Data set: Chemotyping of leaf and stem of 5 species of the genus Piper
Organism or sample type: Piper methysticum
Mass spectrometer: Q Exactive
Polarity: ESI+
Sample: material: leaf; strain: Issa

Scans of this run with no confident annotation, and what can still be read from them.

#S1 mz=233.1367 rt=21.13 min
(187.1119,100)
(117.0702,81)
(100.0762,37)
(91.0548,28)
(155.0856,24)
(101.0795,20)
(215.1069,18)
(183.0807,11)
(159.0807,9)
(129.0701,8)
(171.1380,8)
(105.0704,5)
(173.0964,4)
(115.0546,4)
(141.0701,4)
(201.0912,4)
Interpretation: The ion at 117.0702 would be the monomer if this is a proton-bound dimer. By mass alone: 171.1380 C10H19O2+, 129.0701 C10H9+, 117.0702 C9H9+, 100.0762 C5H10NO+, 91.0548 C7H7+.

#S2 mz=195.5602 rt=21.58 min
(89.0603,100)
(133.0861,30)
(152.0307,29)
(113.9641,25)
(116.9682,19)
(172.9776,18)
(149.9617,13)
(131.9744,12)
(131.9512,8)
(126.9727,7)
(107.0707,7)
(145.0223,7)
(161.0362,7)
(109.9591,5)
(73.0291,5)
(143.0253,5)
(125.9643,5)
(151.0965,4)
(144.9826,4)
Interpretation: Not annotated.

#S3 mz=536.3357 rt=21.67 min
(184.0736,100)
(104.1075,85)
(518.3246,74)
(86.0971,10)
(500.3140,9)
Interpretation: Mass differences fit H2O to 518.3246. Tentatively the lipid LPC 18:2;O (C26H50NO8P, [M+H]+). Estimated probability 0.95.

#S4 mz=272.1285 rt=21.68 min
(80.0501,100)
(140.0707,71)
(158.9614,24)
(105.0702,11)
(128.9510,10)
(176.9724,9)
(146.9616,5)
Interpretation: Best ion formula, uncertain: C16H18NO3+. Estimated probability 0.81.

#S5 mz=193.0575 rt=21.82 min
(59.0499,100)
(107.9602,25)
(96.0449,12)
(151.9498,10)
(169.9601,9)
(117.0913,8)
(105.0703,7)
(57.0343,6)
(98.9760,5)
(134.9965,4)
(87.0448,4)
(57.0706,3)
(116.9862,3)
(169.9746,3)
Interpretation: By mass alone: 96.0449 C5H6NO+.

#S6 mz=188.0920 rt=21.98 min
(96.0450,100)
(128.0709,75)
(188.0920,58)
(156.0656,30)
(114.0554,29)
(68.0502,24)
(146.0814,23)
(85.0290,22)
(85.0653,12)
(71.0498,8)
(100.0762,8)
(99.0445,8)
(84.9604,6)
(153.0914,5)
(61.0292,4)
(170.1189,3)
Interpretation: Mass differences fit CH4O to 156.0656, C2H2O to 146.0814, C2H4O2 to 128.0709. C8H14NO4+; most likely C8H13NO4 as [M+H]+. No structure assigned. Estimated probability 0.81.
Possible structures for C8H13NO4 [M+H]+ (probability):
- methyl (2S,4R)-1-acetyl-4-hydroxypyrrolidine-2-carboxylate, COC(=O)C1CC(O)CN1C(C)=O, p=8%
- methyl (Z)-2-acetamido-4-methoxybut-2-enoate, COCC=C(NC(C)=O)C(=O)OC, p=6%
- other, p=86%

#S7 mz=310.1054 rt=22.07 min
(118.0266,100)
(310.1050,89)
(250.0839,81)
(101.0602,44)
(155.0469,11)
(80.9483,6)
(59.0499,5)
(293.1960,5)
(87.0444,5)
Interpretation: Mass differences fit C2H4O2 to 250.0839. Tentatively Pipermethystine, CC(=O)OC1C=CC(=O)N(C(=O)CCc2ccccc2)C1 (C16H17NO4, [M+Na]+). Estimated probability 0.63.
Possible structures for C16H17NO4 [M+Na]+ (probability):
- Pipermethystine, CC(=O)OC1C=CC(=O)N(C(=O)CCc2ccccc2)C1, p=63%
- other, p=37%

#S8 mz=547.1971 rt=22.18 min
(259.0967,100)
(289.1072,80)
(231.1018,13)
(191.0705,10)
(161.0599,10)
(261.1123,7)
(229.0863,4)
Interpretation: Candidate ion formulas, none certain: C31H31O9+ (score 0.88, explains 100%). Top candidate: [M+H]+ of C31H30O9.

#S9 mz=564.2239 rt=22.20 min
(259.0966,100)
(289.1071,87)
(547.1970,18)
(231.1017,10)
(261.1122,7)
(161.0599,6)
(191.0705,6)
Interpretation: Mass differences fit NH3 to 547.1970. Candidate ion formulas, none certain: C31H34NO9+ (score 0.86, explains 91%).

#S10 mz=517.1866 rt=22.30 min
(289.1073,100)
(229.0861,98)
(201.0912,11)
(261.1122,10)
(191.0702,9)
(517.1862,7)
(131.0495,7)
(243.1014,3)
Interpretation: Best ion formula, uncertain: C30H29O8+. Class: Kavalactones. This ion alone may not settle the call. Estimated probability 0.89.

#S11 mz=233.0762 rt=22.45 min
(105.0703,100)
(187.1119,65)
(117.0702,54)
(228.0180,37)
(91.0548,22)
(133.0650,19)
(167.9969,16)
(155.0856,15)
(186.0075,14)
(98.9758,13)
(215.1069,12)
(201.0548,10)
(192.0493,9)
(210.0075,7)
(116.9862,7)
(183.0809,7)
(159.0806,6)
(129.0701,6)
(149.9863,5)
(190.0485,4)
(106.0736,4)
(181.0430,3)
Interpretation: By mass alone: 155.0856 C12H11+, 129.0701 C10H9+, 117.0702 C9H9+, 105.0703 C8H9+, 91.0548 C7H7+.

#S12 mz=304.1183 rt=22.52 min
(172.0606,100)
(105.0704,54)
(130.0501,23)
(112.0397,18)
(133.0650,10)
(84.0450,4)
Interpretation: Tentatively 3alpha,4alpha-Epoxy-5beta-pipermethystine, CC(=O)OC1CN(C(=O)CCc2ccccc2)C(=O)C2OC12 (C16H17NO5, [M+H]+). Estimated probability 0.52.
Possible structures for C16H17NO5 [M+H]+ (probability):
- 3alpha,4alpha-Epoxy-5beta-pipermethystine, CC(=O)OC1CN(C(=O)CCc2ccccc2)C(=O)C2OC12, p=52%
- other, p=48%

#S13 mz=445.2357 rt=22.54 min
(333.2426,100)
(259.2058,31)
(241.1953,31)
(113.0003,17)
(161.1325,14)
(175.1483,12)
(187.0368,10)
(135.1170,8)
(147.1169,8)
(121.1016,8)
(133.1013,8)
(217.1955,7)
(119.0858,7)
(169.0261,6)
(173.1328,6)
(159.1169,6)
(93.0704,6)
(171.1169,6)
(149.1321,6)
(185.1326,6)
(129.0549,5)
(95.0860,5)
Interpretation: C22H38O7P+; most likely C22H37O7P as [M+H]+. No structure assigned. Estimated probability 0.84.
Possible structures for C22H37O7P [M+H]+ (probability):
- CCC=CCC=CCC=CCC=CCCCCC(=O)OCC(O)COP(=O)(O)OC (in silico), p=8%
- CCC=CCC=CCC=CCC=CCCCCC(=O)OC(CO)COP(=O)(O)OC (in silico), p=3%
- other, p=89%

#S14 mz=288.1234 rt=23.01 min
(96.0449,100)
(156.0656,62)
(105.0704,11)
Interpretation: Likely Pipermethystine, CC(=O)OC1C=CC(=O)N(C(=O)CCc2ccccc2)C1 (C16H17NO4, [M+H]+). Class: Pyridines and derivatives. Estimated probability 0.79.
Possible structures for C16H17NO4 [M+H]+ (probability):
- Pipermethystine, CC(=O)OC1C=CC(=O)N(C(=O)CCc2ccccc2)C1, p=79%
- other, p=21%

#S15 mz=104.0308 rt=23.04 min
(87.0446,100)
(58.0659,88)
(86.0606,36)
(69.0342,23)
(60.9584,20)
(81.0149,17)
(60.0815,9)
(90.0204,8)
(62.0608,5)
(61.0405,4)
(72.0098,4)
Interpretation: Not annotated.

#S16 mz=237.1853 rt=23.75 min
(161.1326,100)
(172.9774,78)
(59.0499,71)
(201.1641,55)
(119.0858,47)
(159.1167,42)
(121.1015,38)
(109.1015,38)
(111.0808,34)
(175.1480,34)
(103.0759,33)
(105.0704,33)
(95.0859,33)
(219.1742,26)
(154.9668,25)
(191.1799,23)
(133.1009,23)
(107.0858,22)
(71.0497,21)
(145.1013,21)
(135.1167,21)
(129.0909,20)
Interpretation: Mass differences fit H2O to 219.1742, 2 H2O to 201.1641, CH2O2 to 191.1799. C15H25O2+; most likely C15H24O2 as [M+H]+. No structure assigned. Estimated probability 0.82.

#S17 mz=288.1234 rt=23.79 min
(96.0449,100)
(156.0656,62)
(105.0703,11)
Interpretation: Likely Pipermethystine, CC(=O)OC1C=CC(=O)N(C(=O)CCc2ccccc2)C1 (C16H17NO4, [M+H]+). Class: Pyridines and derivatives. Estimated probability 0.79.
Possible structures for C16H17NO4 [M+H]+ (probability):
- Pipermethystine, CC(=O)OC1C=CC(=O)N(C(=O)CCc2ccccc2)C1, p=79%
- other, p=21%

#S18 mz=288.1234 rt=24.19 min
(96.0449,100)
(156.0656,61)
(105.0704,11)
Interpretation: Likely Pipermethystine, CC(=O)OC1C=CC(=O)N(C(=O)CCc2ccccc2)C1 (C16H17NO4, [M+H]+). Estimated probability 0.79.
Possible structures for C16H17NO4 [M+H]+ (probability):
- Pipermethystine, CC(=O)OC1C=CC(=O)N(C(=O)CCc2ccccc2)C1, p=79%
- other, p=21%

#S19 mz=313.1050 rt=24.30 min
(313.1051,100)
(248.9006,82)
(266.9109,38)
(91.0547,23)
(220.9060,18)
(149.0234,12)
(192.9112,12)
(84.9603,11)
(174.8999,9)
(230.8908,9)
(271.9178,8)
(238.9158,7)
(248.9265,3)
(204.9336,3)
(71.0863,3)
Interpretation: The ion is C16H18NaO5+. This ion alone may not settle the call. Some main peaks are unassigned, so the spectrum may be mixed.

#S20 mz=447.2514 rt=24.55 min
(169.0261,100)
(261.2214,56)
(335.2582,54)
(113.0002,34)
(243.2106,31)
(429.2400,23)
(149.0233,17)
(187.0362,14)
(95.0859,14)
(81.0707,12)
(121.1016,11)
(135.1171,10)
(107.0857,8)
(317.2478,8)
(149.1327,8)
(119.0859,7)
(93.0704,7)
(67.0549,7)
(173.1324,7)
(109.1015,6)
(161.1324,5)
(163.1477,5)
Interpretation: Mass differences fit H2O to 429.2400. C22H40O7P+; most likely C22H39O7P as [M+H]+. No structure assigned. Class: Glycerophospholipids. Estimated probability 0.90.
Possible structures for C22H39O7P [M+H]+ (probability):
- CCC=CCC=CCC=CCCCCCCCC(=O)OCC(O)COP(=O)(O)OC (in silico), p=14%
- CCC=CCC=CCC=CCCCCCCCC(=O)OC(CO)COP(=O)(O)OC (in silico), p=4%
- other, p=82%

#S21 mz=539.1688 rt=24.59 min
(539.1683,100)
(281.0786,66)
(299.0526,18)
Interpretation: Best ion formula, uncertain: C30H28NaO8+. Estimated probability 0.76.

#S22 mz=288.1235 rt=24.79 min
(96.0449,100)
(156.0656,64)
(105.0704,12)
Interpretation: Likely Pipermethystine, CC(=O)OC1C=CC(=O)N(C(=O)CCc2ccccc2)C1 (C16H17NO4, [M+H]+). Class: Pyridines and derivatives. Estimated probability 0.79.
Possible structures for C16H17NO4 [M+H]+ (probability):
- Pipermethystine, CC(=O)OC1C=CC(=O)N(C(=O)CCc2ccccc2)C1, p=79%
- other, p=21%
